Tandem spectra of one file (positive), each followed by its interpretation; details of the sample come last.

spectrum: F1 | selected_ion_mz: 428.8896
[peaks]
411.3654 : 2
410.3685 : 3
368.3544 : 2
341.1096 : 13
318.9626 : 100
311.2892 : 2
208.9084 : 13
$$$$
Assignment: The ion is C9H16Cl6O4P+. This scan alone may not settle the call. Some main peaks are unassigned, so the spectrum may be mixed. It comes off at 4732 s.

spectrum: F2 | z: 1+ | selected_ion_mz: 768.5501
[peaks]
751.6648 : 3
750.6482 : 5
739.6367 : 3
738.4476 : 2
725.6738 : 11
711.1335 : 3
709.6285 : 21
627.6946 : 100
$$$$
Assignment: Ion formula probably C43H79NO8P+. Some main peaks are unassigned, so the spectrum may be mixed. It comes off at 4727 s.

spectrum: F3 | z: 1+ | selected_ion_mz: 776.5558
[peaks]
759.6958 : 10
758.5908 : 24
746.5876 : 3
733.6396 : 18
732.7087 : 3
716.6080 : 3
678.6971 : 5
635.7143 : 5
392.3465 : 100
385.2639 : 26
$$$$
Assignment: Ion formula probably C45H79NO7P+. It comes off at 4737 s.

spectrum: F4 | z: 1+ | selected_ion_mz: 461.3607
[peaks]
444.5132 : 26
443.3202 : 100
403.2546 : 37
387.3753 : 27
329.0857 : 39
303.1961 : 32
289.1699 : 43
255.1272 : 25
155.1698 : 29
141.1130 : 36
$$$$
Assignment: Ion formula probably C29H49O4+. Some main peaks are unassigned, so the spectrum may be mixed. It comes off at 4728 s.

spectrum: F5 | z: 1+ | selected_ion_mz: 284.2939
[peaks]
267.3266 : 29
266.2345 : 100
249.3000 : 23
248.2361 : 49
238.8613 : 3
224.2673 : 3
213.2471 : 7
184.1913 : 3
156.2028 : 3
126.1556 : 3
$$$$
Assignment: Ion formula probably C18H38NO+. It comes off at 4734 s.

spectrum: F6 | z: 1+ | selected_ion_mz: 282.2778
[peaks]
282.2787 : 100 C18H36NO+ (precursor)
265.2521 : 33 C18H33O+ (NH3 lost)
247.2415 : 38 C18H31+ (H2O + NH3 lost)
149.1322 : 12 C11H17+
135.1166 : 14 C10H15+
128.1067 : 10 C7H14NO+
114.0912 : 12 C6H12NO+
111.1167 : 12 C8H15+
97.1011 : 17 C7H13+
95.0854 : 11 C7H11+
$$$$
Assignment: Tentatively the lipid FA 18:1 amide (C18H35NO, [M+H]+). It comes off at 4742 s.

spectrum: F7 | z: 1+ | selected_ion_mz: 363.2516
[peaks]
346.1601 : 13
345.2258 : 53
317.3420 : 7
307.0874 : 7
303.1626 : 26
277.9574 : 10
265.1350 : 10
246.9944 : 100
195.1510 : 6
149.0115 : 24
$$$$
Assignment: Ion formula probably C22H35O4+. This scan alone may not settle the call. Some main peaks are unassigned, so the spectrum may be mixed. It comes off at 4741 s.

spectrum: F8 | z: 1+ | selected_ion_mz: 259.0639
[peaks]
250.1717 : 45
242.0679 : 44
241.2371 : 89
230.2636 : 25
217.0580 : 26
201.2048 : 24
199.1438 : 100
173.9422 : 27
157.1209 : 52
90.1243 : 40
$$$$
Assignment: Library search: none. No confident formula. It comes off at 4738 s.

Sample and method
Organism or sample type: Mus musculus
MS platform: LTQ Orbitrap Velos
Preparation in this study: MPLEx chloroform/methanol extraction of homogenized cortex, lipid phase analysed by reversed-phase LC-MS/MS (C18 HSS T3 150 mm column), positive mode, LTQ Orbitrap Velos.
Sample: material: brain cortex; time: 2 days; method: LC-MS/MS lipidomics, positive mode, C18 150 mm; treatment: mock (PBS); extract: MPLEx chloroform/methanol, lipid phase; strain: C57BL/6J
Title: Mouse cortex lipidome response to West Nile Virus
Keywords: omics, lipidomics, WNV
MassIVE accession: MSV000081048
